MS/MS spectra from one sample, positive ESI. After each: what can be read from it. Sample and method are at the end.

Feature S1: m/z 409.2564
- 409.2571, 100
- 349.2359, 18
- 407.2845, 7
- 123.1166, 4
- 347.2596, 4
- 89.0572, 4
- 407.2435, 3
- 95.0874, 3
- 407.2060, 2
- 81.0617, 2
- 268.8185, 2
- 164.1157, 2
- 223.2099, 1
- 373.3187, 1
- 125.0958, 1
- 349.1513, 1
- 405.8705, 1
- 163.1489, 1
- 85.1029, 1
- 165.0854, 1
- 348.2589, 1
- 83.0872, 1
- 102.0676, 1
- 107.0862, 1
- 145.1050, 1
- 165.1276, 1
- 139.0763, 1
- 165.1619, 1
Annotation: Best ion formula, uncertain: C21H38NaO6+. A better scan would help confirm this. Retention time: 5.8 min.

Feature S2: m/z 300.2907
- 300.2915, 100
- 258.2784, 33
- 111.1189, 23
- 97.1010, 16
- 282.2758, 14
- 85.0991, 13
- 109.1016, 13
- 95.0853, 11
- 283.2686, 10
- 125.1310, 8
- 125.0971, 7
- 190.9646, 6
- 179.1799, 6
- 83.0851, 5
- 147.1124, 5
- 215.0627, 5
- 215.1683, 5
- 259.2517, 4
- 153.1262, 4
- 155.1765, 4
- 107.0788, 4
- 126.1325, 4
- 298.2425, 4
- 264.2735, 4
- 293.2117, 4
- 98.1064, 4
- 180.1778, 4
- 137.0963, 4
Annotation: The ion is C18H38NO2+. Retention time: 5.9 min.

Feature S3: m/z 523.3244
- 523.3248, 100 "C27H48NaO8+ precursor"
- 463.3057, 14
- 521.3416, 12
- 89.0596, 7
- 133.0859, 5
- 403.2833, 5
- 199.1305, 3 "C9H20NaO3+"
- 343.2535, 2
- 81.0670, 2
- 117.0904, 2 "C6H13O2+"
- 215.1277, 2 "C11H19O4+"
- 87.0428, 2
- 85.1029, 2
- 137.1327, 2 "C10H17+"
- 147.1184, 2
- 200.1351, 2
- 118.0887, 2
- 327.1932, 2
- 347.2603, 2 "C22H35O3+"
- 121.0964, 2
- 123.1194, 2
- 155.0926, 2
- 461.3170, 2
- 111.1157, 1
- 464.5433, 1
- 173.1386, 1
- 401.3079, 1 "C26H41O3+"
- 299.0678, 1
Annotation: Best ion formula, uncertain: C27H48NaO8+. Retention time: 6.3 min.
Candidates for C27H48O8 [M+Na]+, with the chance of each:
- 2,3-diacetyloxypropyl 12-acetyloxyoctadecanoate, CCCCCCC(CCCCCCCCCCC(=O)OCC(COC(C)=O)OC(C)=O)OC(C)=O (0.38)
- other (0.62)

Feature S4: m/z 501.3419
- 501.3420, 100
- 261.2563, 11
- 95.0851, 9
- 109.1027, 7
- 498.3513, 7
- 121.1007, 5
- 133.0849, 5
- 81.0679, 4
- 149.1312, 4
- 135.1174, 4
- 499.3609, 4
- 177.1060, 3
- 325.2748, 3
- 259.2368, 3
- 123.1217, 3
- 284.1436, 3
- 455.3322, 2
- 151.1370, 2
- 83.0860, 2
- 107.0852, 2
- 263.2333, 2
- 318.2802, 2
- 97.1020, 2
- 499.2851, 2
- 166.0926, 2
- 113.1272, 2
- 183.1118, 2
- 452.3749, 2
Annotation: Best ion formula, uncertain: C27H49O8+. Retention time: 6.3 min.

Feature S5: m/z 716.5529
- 716.5531, 100 "C36H78NO12+ precursor"
- 89.0595, 43 "C4H9O2+"
- 699.5262, 41 "C36H75O12+ (loss of NH3)"
- 133.0863, 38 "C6H13O3+"
- 177.1132, 21 "C8H17O4+"
- 700.5306, 15
- 329.3051, 10 "C20H41O3+"
- 285.2788, 9 "C18H37O2+"
- 221.1390, 8 "C10H21O5+"
- 503.3059, 7 "C22H47O12+"
- 85.1014, 6 "C6H13+"
- 117.0908, 5 "C6H13O2+"
- 197.2253, 5
- 265.1633, 5 "C12H25O6+"
- 701.5334, 4
- 655.5053, 4
- 161.1167, 4 "C8H17O3+"
- 87.0438, 4 "C4H7O2+"
- 309.1907, 3 "C14H29O7+"
- 90.0616, 3
- 241.2550, 3
- 415.2538, 3 "C18H39O10+"
- 175.0954, 3
- 134.0896, 3
- 178.1164, 2
- 219.1229, 2 "C10H19O5+"
- 113.1326, 2 "C8H17+"
- 239.1479, 2 "C10H23O6+"
Annotation: Tentatively CCCCCCCCCCCCCCOCCOCCOCCOCCOCCOCCOCCOCCOCCOCCOCCO or a related isomer (C36H74O12, [M+NH4]+). Class: Organooxygen compounds. Retention time: 6.4 min.
Candidates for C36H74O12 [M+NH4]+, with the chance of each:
- CCCCCCCCCCCCCCOCCOCCOCCOCCOCCOCCOCCOCCOCCOCCOCCO (0.39)
- other (0.61)

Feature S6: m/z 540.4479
- 523.4213, 100 "C28H59O8+ (loss of NH3)"
- 89.0595, 77
- 133.0862, 76
- 177.1123, 49
- 327.2017, 45 "C14H31O8+"
- 285.2794, 27 "C18H37O2+"
- 540.4467, 25 "C28H62NO8+ precursor"
- 524.4233, 20
- 329.3075, 14
- 221.1388, 13
- 85.1013, 12 "C6H13+"
- 197.2268, 10 "C14H29+"
- 241.2523, 9 "C16H33O+"
- 283.1749, 8 "C12H27O7+"
- 113.1331, 7 "C8H17+"
- 117.0907, 7 "C6H13O2+"
- 127.1481, 6 "C9H19+"
- 479.3954, 5 "C26H55O7+ (loss of C2H7NO)"
- 99.1174, 5 "C7H15+"
- 134.0889, 5
- 141.1639, 5 "C10H21+"
- 525.4275, 5
- 239.1506, 4 "C10H23O6+"
- 435.3681, 4 "C24H51O6+"
- 107.0699, 4
- 286.2815, 4
- 83.0861, 4
- 328.2039, 3
Annotation: Tentatively CCCCCCCCCCCCCCOCCOCCOCCOCCOCCOCCOCCO or a related isomer (C28H58O8, [M+NH4]+). Retention time: 6.5 min.
Candidates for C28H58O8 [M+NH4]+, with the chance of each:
- CCCCCCCCCCCCCCOCCOCCOCCOCCOCCOCCOCCO (0.51)
- other (0.49)

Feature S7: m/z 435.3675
- 98.9843, 100
- 89.0594, 54
- 133.0851, 45
- 239.1503, 25 "C10H23O6+"
- 85.1010, 17 "C6H13+"
- 177.1128, 12
- 116.9949, 8
- 141.1648, 6 "C10H21+"
- 435.3674, 5 "C24H51O6+ precursor"
- 99.1189, 5
- 151.0947, 5
- 197.2258, 4 "C14H29+"
- 377.2680, 4
- 127.1492, 3
- 267.1243, 3
- 241.2534, 2
- 195.1208, 2
- 107.0710, 2
- 155.1788, 2
- 125.1310, 2
- 113.1364, 2
- 134.0921, 2
Annotation: The ion is C24H51O6+. Class: Organooxygen compounds. Retention time: 6.6 min.

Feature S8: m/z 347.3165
- 89.0596, 100
- 151.0976, 83 "C6H15O4+"
- 133.0864, 21
- 85.1004, 14 "C6H13+"
- 197.2257, 7 "C14H29+"
- 99.1144, 5
- 90.0643, 5
- 335.1450, 5
- 97.0987, 4
- 152.0997, 4
- 337.7823, 3
- 127.1533, 3
- 153.0961, 3
- 108.0752, 2
- 118.0772, 2
- 134.0871, 2
- 197.1492, 2
- 209.0503, 2
Annotation: [M+H]+ of C20H42O4; probably 2-[2-(2-tetradecoxyethoxy)ethoxy]ethanol, CCCCCCCCCCCCCCOCCOCCOCCO or a near isomer. Class: Organooxygen compounds. Retention time: 6.6 min.
Candidates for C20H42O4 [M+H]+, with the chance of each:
- 2-[2-(2-tetradecoxyethoxy)ethoxy]ethanol, CCCCCCCCCCCCCCOCCOCCOCCO (0.72)
- other (0.28)

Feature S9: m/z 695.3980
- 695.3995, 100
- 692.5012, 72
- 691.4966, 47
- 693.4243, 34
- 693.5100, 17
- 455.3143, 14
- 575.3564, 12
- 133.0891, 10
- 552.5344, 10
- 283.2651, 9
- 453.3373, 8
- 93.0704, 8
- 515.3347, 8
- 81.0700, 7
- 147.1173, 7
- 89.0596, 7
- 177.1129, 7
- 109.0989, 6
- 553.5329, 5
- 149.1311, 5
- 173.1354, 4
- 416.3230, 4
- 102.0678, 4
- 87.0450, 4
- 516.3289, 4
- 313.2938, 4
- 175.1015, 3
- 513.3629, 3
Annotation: Neutral losses: C6H12O6 to 515.3347. Low-mass fragments fit 147.1173 C11H15+, 93.0704 C7H9+, 89.0596 C4H9O2+, 87.0450 C4H7O2+, 81.0700 C6H9+. No confident formula. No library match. Retention time: 6.6 min.

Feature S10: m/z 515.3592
- 515.3584, 100 "C28H51O8+ precursor"
- 283.2636, 27 "C18H35O2+"
- 89.0592, 10
- 284.2682, 9
- 133.0855, 6
- 177.1123, 3
- 85.1008, 3 "C6H13+"
- 166.0896, 2
- 155.0989, 2
- 144.0762, 2
- 95.0855, 2 "C7H11+"
- 213.0750, 2 "C10H13O5+"
- 261.2545, 2
- 513.3146, 2
- 377.2160, 1 "C18H33O8+"
- 146.0960, 1
- 102.0655, 1
- 131.0694, 1 "C6H11O3+"
- 81.0689, 1 "C6H9+"
- 285.2751, 1
- 109.1037, 1
- 199.1284, 1
- 513.3661, 1
- 97.1004, 1
- 87.0444, 1
- 134.0880, 1
- 333.2793, 1
- 193.0550, 1
Annotation: Best ion formula, uncertain: C28H51O8+. A better scan would help confirm this. Retention time: 6.6 min.
Candidates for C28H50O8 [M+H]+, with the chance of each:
- CC(C)(C)CC(C)(C)c1ccc(OCCOCCOCCOCCOCCOCCOCCO)cc1 (0.14)
- other (0.86)

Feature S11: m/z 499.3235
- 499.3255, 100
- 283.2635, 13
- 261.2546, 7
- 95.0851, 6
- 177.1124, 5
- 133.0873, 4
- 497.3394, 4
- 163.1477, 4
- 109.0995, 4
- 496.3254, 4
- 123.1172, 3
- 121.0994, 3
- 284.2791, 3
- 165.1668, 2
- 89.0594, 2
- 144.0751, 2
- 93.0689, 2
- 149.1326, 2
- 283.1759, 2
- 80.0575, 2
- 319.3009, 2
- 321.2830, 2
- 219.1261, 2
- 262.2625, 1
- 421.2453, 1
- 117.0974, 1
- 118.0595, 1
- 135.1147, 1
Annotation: Low-mass fragments fit 163.1477 C12H19+, 149.1326 C11H17+, 123.1172 C9H15+, 95.0851 C7H11+, 89.0594 C4H9O2+. Commonly read as 89.0594 (polyethylene glycol unit), though other structures fit. No confident formula. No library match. Retention time: 6.7 min.

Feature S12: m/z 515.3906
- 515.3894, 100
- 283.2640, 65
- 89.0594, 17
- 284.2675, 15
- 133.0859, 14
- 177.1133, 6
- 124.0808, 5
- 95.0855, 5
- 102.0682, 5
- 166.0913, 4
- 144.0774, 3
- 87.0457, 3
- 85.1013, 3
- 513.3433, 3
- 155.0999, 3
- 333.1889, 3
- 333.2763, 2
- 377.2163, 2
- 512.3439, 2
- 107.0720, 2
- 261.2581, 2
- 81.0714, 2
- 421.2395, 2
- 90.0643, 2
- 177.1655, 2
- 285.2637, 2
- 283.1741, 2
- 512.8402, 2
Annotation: Low-mass fragments fit 95.0855 C7H11+, 89.0594 C4H9O2+. Commonly read as 89.0594 (polyethylene glycol unit), though other structures fit. No confident formula. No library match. Retention time: 6.7 min.

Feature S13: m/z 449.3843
- 89.0596, 100
- 133.0860, 73
- 239.1498, 41 "C10H23O6+"
- 283.2631, 28
- 177.1126, 23
- 85.1005, 18 "C6H13+"
- 449.3832, 13 "C25H53O6+ precursor"
- 98.9850, 12
- 151.0947, 9
- 99.1168, 7 "C7H15+"
- 284.2676, 7
- 127.1479, 7 "C9H19+"
- 299.2940, 6 "C19H39O2+"
- 111.1166, 6 "C8H15+"
- 107.0698, 6 "C4H11O3+"
- 83.0853, 5 "C6H11+"
- 134.0889, 5
- 195.1235, 5 "C8H19O5+"
- 97.1008, 4 "C7H13+"
- 240.1514, 4
- 113.1309, 4
- 211.2417, 4
- 155.1809, 3
- 87.0444, 3
- 405.3618, 3
- 125.1339, 3
- 90.0624, 3
- 117.0903, 2
Annotation: Tentatively CCCCCCCCCCCCCCCOCCOCCOCCOCCOCCO or a related isomer (C25H52O6, [M+H]+). Retention time: 6.9 min.
Candidates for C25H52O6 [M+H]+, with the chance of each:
- CCCCCCCCCCCCCCCOCCOCCOCCOCCOCCO (0.23)
- other (0.77)

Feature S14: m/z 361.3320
- 89.0594, 100
- 151.0970, 64 "C6H15O4+"
- 133.0868, 24
- 85.1006, 19 "C6H13+"
- 134.0912, 9
- 107.0696, 8 "C4H11O3+"
- 99.1173, 7 "C7H15+"
- 152.0978, 6
- 113.1317, 5 "C8H17+"
- 90.0591, 4
- 127.1470, 4
- 97.1011, 3
- 81.0707, 3
- 211.2499, 3
- 83.0879, 2
- 141.1648, 2
- 128.1507, 2
- 255.1393, 2
Annotation: Tentatively 2-[2-(2-pentadecoxyethoxy)ethoxy]ethanol, CCCCCCCCCCCCCCCOCCOCCOCCO or a related isomer (C21H44O4, [M+H]+). Class: Organooxygen compounds. Retention time: 7.0 min.
Candidates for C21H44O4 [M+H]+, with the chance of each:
- 2-[2-(2-pentadecoxyethoxy)ethoxy]ethanol, CCCCCCCCCCCCCCCOCCOCCOCCO (0.65)
- other (0.35)

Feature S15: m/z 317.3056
- 107.0695, 100 "C4H11O3+"
- 89.0607, 75
- 315.2659, 20
- 85.0990, 19
- 99.1171, 18 "C7H15+"
- 86.1049, 12
- 141.1644, 11 "C10H21+"
- 169.1952, 9 "C12H25+"
- 240.9876, 9
- 109.0994, 9
- 203.1053, 8
- 186.1229, 8
- 159.0845, 8
- 269.2239, 8
- 287.1721, 8
- 176.1177, 7
- 163.1499, 6
- 274.1637, 5
- 127.1482, 5 "C9H19+"
- 83.0854, 4 "C6H11+"
- 90.0629, 4
- 233.0926, 3
Annotation: Best ion formula, uncertain: C19H41O3+. A better scan would help confirm this. Retention time: 7.0 min.
Candidates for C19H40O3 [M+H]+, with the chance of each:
- 2-methoxy-3-pentadecoxypropan-1-ol, CCCCCCCCCCCCCCCOCC(CO)OC (0.08)
- 2-(2-pentadecoxyethoxy)ethanol, CCCCCCCCCCCCCCCOCCOCCO (0.03)
- other (0.89)

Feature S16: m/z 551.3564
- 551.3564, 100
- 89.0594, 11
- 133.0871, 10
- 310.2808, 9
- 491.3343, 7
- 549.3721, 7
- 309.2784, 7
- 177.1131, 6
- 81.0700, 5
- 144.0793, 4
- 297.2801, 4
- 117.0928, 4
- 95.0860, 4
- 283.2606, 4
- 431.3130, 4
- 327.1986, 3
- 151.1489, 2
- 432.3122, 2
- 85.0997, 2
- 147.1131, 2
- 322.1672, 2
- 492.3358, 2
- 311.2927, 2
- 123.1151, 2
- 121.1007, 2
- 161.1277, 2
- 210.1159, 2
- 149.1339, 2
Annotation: Neutral losses: C2H4O2 to 491.3343. Low-mass fragments fit 151.1489 C11H19+, 133.0871 C6H13O3+, 121.1007 C9H13+, 95.0860 C7H11+, 89.0594 C4H9O2+, 81.0700 C6H9+. Commonly read as 133.0871 (polyethylene glycol unit), 89.0594 (polyethylene glycol unit), though other structures fit. No confident formula. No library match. Retention time: 7.0 min.

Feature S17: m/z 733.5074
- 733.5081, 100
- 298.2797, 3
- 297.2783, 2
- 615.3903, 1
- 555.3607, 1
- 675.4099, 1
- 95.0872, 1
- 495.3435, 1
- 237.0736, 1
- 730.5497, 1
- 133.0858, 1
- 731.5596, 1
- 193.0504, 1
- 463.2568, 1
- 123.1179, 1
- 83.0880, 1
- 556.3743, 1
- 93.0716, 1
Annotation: Best ion formula, uncertain: C37H74NaO12+. Another ion of the same compound would help confirm this. Retention time: 7.0 min.

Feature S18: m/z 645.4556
- 645.4546, 100 "C33H66NaO10+ precursor"
- 117.0914, 3 "C6H13O2+"
- 175.1319, 2 "C9H19O3+"
- 343.3352, 2
- 643.4347, 2
- 81.0686, 2
- 375.2031, 2
- 297.2753, 1
- 642.5042, 1
- 109.1045, 1
- 283.2643, 1 "C18H35O2+"
- 298.2807, 1
- 137.1045, 1
- 403.3567, 1 "C25H48NaO2+"
- 124.0813, 1
- 95.0864, 1 "C7H11+"
- 137.1317, 1 "C10H17+"
- 107.0853, 1 "C8H11+"
- 237.0752, 1
- 233.1762, 1 "C12H25O4+"
- 135.1146, 1
- 625.4764, 1
- 643.8774, 1
- 344.3399, 1
- 87.0451, 1 "C4H7O2+"
- 287.2807, 1
- 125.1336, 1 "C9H17+"
- 123.1171, 1 "C9H15+"
Annotation: Ion C33H66NaO10+, likely [M+Na]+ of C33H66O10; structure open. Another ion of the same compound would help confirm this. Retention time: 7.1 min.

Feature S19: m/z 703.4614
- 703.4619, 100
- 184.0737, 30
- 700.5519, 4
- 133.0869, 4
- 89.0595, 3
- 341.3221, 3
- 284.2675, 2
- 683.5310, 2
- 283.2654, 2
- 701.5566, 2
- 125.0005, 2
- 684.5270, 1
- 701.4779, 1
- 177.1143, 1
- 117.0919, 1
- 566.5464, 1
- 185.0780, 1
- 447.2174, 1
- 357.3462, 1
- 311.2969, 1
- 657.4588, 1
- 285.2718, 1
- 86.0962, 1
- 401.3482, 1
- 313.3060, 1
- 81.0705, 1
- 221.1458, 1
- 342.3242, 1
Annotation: Low-mass fragments fit 133.0869 C6H13O3+, 89.0595 C4H9O2+. No confident formula. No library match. Retention time: 7.2 min.

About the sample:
Organism or sample type: Homo sapiens
Mass spectrometer: maXis
Study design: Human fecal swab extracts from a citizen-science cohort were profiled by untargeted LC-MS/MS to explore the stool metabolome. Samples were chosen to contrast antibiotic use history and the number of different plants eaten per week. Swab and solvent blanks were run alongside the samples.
Material: feces (swab extract)
Extract: 90% ethanol
Project: AMG 500 09202016
